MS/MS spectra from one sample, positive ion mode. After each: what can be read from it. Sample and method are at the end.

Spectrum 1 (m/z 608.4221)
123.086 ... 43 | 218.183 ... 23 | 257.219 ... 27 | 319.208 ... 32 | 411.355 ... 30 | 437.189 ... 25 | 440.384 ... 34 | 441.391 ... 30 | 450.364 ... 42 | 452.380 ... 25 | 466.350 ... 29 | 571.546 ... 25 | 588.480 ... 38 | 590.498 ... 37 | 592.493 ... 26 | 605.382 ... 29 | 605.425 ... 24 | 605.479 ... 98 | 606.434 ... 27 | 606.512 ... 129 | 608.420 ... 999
Tentative composition C36H60NNaO3P+. This ion alone may not settle the call. RT 475 s.

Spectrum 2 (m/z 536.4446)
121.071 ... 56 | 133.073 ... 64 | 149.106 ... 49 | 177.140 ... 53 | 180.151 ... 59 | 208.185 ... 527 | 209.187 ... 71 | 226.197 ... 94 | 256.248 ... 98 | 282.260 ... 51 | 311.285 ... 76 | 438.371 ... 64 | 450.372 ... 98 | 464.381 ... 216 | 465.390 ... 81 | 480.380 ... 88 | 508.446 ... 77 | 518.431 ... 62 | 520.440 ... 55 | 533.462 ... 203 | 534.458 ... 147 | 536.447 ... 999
Precursor loses C4H8 to 480.380. No formula scored well. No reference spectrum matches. RT 488 s.

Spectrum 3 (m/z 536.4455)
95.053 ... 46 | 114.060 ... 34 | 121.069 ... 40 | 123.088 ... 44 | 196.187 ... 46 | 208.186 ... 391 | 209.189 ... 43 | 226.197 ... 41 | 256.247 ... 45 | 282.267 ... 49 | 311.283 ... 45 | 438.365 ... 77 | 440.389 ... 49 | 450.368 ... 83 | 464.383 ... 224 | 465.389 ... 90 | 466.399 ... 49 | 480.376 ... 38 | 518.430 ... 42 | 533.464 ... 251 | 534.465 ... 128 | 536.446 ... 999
No formula scored well. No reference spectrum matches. RT 490 s.

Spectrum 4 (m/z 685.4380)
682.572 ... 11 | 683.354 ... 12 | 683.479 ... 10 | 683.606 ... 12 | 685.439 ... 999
The ion is C42H63NaO4P+. This ion alone may not settle the call. RT 494 s.

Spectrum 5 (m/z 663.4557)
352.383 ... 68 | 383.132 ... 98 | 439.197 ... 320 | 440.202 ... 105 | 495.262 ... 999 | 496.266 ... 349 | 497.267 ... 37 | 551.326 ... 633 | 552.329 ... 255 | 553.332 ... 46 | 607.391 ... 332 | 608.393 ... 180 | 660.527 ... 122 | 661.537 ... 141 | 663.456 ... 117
Precursor loses C4H8 to 607.391. The ion is C42H64O4P+. A better scan would help confirm this. RT 497 s.

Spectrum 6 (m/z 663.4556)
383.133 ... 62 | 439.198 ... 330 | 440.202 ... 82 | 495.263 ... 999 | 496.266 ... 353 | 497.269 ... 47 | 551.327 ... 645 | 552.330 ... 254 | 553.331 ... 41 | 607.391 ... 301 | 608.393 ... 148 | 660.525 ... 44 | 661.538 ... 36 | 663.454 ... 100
Precursor loses C4H8 to 607.391. The ion is C42H64O4P+. A better scan would help confirm this. RT 499 s.

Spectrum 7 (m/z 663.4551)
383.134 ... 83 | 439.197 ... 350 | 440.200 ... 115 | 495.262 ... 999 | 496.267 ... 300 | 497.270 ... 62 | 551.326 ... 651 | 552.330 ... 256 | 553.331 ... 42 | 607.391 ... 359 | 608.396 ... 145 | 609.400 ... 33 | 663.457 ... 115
Precursor loses C4H8 to 607.391. The ion is C42H64O4P+. A better scan would help confirm this. RT 500 s.

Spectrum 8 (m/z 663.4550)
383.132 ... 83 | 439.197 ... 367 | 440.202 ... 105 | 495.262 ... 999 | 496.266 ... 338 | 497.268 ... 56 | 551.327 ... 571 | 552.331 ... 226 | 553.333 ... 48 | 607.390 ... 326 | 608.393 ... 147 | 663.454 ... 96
Precursor loses C4H8 to 607.390. The ion is C42H64O4P+. A better scan would help confirm this. RT 502 s.

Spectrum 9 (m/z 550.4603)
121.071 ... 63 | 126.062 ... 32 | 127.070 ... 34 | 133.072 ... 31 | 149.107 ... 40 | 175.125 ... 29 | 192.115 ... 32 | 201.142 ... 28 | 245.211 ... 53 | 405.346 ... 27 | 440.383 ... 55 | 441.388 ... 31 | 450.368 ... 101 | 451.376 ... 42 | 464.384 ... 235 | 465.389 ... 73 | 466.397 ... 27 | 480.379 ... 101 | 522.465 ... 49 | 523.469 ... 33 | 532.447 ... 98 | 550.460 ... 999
Precursor loses CO to 522.465. Low-mass fragments fit 149.107 C9H13N2+. No formula scored well. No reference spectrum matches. RT 503 s.

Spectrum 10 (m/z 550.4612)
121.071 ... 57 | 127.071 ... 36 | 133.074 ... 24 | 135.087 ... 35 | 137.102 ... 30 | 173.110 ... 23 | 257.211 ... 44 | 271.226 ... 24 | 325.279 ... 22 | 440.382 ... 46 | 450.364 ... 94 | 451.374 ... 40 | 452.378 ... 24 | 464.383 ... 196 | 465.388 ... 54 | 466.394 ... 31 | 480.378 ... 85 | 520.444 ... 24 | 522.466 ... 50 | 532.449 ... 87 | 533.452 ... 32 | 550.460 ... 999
Precursor loses H2O to 532.449, CO to 522.466. No formula scored well. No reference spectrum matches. RT 507 s.

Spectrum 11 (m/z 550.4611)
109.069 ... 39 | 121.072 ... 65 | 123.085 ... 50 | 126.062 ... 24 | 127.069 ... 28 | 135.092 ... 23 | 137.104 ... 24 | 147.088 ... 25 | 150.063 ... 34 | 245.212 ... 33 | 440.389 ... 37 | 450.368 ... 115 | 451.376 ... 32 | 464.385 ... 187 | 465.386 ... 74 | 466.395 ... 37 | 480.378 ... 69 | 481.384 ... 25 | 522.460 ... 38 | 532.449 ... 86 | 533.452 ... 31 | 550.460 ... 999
Precursor loses H2O to 532.449. Low-mass fragments fit 135.092 C8H11N2+. No formula scored well. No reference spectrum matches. RT 509 s.

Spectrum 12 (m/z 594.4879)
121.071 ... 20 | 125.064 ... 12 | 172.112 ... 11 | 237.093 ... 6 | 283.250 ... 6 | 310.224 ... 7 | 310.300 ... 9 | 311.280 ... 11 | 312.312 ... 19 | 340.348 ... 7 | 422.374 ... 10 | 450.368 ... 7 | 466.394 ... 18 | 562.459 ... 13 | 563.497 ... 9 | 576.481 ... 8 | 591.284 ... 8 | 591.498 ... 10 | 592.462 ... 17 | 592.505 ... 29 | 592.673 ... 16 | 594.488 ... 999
Precursor loses CH4O to 562.459. Low-mass fragments fit 172.112 C12H14N+. No formula scored well. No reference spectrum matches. RT 512 s.

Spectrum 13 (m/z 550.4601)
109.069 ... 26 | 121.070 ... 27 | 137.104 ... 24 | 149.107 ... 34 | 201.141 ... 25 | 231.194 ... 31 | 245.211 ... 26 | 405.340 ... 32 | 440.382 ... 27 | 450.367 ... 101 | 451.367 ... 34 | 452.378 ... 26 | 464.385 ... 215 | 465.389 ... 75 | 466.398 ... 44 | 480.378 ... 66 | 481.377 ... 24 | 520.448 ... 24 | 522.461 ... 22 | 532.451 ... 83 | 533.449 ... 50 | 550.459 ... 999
Precursor loses CH2O to 520.448. Low-mass fragments fit 149.107 C9H13N2+. No formula scored well. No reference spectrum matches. RT 514 s.

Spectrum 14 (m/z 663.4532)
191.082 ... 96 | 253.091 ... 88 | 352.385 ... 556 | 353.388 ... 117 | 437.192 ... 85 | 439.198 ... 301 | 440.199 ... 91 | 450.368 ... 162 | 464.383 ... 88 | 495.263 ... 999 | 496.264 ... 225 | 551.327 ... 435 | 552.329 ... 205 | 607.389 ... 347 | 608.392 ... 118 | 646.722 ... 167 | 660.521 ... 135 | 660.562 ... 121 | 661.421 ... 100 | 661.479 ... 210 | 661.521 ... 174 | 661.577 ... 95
Precursor loses C4H8 to 607.389. The ion is C42H64O4P+. A better scan would help confirm this. Some main peaks are unassigned, so the spectrum may be mixed. RT 514 s.

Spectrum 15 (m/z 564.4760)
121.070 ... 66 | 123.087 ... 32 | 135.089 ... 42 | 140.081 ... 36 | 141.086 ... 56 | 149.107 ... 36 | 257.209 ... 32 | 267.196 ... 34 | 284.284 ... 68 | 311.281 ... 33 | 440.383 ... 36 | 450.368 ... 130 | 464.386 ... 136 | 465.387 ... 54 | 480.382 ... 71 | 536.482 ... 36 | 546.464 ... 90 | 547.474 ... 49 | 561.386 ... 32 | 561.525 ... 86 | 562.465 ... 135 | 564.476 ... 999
Precursor loses H2O to 546.464. Low-mass fragments fit 140.081 C6H10N3O+. No formula scored well. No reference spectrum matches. RT 520 s.

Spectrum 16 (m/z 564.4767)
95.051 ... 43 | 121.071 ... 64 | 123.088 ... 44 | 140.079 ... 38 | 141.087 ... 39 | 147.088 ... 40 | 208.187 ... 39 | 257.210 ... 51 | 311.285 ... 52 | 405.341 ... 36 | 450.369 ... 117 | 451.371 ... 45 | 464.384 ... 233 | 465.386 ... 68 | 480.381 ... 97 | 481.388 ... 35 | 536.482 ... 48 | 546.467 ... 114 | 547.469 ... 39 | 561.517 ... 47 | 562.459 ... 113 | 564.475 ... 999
Precursor loses CO to 536.482. No formula scored well. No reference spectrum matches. RT 521 s.

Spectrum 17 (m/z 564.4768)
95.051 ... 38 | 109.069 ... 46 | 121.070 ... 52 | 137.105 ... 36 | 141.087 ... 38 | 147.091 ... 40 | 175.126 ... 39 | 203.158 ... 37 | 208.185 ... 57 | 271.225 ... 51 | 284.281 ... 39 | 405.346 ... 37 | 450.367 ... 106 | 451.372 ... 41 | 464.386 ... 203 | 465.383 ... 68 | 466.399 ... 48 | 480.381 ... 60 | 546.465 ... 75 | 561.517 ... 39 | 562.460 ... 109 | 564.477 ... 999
Precursor loses H2O to 546.465. Low-mass fragments fit 147.091 C9H11N2+. No formula scored well. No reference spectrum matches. RT 523 s.

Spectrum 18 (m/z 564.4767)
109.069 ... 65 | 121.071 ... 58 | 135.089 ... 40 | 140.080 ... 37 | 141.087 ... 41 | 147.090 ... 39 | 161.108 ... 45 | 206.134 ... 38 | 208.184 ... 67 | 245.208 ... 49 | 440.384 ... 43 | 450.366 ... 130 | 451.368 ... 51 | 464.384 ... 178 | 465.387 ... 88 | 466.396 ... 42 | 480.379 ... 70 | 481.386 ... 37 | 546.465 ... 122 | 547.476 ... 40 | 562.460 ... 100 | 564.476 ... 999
Precursor loses H2O to 546.465. Low-mass fragments fit 161.108 C10H13N2+. No formula scored well. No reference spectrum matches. RT 525 s.

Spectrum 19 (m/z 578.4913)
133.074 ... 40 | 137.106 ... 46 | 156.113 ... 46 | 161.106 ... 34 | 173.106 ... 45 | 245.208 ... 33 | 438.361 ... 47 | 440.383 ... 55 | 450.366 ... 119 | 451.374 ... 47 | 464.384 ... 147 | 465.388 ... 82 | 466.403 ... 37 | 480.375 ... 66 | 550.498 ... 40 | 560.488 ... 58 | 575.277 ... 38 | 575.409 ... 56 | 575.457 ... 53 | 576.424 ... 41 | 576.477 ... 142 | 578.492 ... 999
Low-mass fragments fit 156.113 C7H14N3O+. No formula scored well. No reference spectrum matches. RT 533 s.

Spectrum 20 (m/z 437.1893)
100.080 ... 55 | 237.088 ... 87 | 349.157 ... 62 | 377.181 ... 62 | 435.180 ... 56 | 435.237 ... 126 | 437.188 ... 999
Tentative composition C25H29N2O3S+. A better scan would help confirm this. RT 535 s.

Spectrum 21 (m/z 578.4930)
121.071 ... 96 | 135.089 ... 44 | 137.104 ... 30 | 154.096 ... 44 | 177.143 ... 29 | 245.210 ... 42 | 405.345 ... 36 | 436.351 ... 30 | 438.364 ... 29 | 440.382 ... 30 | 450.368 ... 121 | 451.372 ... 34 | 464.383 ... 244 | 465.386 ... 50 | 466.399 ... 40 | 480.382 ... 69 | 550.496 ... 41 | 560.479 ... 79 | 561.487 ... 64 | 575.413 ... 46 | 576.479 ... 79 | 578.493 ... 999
Precursor loses CO to 550.496. No formula scored well. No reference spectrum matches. RT 538 s.

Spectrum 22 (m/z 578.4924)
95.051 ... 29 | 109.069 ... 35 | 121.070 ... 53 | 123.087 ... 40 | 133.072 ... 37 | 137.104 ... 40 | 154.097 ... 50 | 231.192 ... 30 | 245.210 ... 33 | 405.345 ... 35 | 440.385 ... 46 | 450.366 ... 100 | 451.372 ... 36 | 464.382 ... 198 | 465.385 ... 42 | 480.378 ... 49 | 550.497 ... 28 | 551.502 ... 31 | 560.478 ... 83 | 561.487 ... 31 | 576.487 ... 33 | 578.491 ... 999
Precursor loses CO to 550.497. No formula scored well. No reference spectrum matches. RT 539 s.

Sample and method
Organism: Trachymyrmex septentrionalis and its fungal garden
Acquired on: impact HD
Extract: dichloromethane:methanol 2:1
Latitude and longitude as deposited: 39.87 N, 74.53 W
Material: fungus garden
Title: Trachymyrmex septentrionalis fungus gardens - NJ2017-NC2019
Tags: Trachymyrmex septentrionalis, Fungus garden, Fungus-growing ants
